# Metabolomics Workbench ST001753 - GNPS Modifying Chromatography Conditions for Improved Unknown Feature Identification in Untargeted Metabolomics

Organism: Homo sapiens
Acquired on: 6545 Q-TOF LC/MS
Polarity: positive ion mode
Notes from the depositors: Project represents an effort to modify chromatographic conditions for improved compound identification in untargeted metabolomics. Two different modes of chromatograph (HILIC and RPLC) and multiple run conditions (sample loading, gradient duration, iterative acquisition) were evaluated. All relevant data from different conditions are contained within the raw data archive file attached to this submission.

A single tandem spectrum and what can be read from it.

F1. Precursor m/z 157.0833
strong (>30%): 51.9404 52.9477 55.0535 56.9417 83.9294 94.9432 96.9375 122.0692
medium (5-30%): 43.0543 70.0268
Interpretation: Small ions: 55.0535 C4H7+, 43.0543 C3H7+.
